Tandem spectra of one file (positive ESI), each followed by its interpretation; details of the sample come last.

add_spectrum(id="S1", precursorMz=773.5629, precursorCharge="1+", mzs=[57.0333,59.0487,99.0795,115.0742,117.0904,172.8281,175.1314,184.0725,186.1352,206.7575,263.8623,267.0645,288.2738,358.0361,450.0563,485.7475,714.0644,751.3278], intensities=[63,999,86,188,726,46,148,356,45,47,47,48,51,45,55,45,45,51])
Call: Small ions: 117.0904 C6H13O2+, 99.0795 C6H11O+, 59.0487 C3H7O+, 57.0333 C3H5O+. No formula scored well. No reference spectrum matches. Eluted at 9.3 min.

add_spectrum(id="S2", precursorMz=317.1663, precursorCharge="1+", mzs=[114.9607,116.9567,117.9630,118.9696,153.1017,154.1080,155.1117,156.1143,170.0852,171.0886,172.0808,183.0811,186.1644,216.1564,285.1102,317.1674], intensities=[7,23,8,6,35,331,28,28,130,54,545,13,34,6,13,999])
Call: Small ions: 154.1080 C6H12N5+, 153.1017 C8H13N2O+. No formula scored well. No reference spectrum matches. Eluted at 9.3 min.

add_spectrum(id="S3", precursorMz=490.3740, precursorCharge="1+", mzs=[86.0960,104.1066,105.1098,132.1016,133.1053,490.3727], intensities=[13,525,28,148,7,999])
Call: [M+H]+ of C26H51NO7; probably LDGCC 16:0, CCCCCCCCCCCCCCCC(=O)OCC(O)COC(OCC[N+](C)(C)C)C(=O)[O-] or a near isomer. Eluted at 9.2 min.
Candidates for C26H51NO7 [M+H]+, with the chance of each: 0.84 LDGCC 16:0, CCCCCCCCCCCCCCCC(=O)OCC(O)COC(OCC[N+](C)(C)C)C(=O)[O-] | 0.16 not listed
Peak formulas, by exact mass: 104.1066 C5H14NO+ | 132.1016 C6H14NO2+ | 490.3727 precursor

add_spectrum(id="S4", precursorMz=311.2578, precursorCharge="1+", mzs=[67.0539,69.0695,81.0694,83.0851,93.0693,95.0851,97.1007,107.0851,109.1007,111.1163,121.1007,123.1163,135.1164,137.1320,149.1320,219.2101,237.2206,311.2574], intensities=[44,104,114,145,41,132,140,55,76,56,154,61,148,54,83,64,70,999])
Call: Likely formula C19H36O4 ([M+H-H2O]+, ion C19H35O3+). Likely class: Glycerolipids. Eluted at 9.2 min.
Peak formulas, by exact mass: 67.0539 C5H7+ | 69.0695 C5H9+ | 81.0694 C6H9+ | 83.0851 C6H11+ | 93.0693 C7H9+ | 95.0851 C7H11+ | 97.1007 C7H13+ | 107.0851 C8H11+ | 109.1007 C8H13+ | 111.1163 C8H15+ | 121.1007 C9H13+ | 123.1163 C9H15+ | 135.1164 C10H15+ | 137.1320 C10H17+ | 149.1320 C11H17+ | 219.2101 C16H27+ | 237.2206 C16H29O+ | 311.2574 precursor

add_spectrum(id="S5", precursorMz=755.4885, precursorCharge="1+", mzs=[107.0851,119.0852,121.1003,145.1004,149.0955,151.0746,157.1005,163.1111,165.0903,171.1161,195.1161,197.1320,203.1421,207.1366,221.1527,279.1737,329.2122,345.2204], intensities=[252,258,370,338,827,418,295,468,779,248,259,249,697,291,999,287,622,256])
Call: Small ions: 171.1161 C13H15+, 165.0903 C10H13O2+, 163.1111 C11H15O+, 157.1005 C12H13+, 151.0746 C9H11O2+, 149.0955 C10H13O+, 145.1004 C11H13+, 121.1003 C9H13+, 119.0852 C9H11+, 107.0851 C8H11+. No formula scored well. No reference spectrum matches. Eluted at 9.4 min.

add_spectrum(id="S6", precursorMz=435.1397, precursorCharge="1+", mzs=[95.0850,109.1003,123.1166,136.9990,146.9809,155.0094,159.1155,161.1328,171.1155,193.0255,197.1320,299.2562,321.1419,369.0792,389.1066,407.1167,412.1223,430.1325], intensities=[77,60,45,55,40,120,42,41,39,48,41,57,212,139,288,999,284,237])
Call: Small ions: 109.1003 C8H13+, 95.0850 C7H11+. No formula scored well. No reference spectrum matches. Eluted at 9.3 min.

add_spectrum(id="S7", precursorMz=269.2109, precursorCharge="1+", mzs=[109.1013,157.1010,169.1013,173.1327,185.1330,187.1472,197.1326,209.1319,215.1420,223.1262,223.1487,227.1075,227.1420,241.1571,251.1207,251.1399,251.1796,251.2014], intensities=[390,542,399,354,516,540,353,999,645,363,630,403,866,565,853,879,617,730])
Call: Tentative composition C16H29O3+. Eluted at 9.2 min.

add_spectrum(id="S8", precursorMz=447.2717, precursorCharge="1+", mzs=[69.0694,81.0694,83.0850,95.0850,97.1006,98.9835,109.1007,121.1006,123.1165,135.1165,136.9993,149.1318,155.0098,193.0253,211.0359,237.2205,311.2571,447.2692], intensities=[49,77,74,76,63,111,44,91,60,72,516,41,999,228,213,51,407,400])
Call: Tentative composition C24H40NaO6+. A better scan would help confirm this. Eluted at 9.3 min.
Peak formulas, by exact mass: 69.0694 C5H9+ | 81.0694 C6H9+ | 83.0850 C6H11+ | 95.0850 C7H11+ | 97.1006 C7H13+ | 109.1007 C8H13+ | 121.1006 C9H13+ | 123.1165 C9H15+ | 135.1165 C10H15+ | 149.1318 C11H17+ | 237.2205 C16H29O+ | 311.2571 C19H35O3+ | 447.2692 precursor

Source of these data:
Source given for the study: environmental samples
Instrument: LTQ Orbitrap Elite
Material: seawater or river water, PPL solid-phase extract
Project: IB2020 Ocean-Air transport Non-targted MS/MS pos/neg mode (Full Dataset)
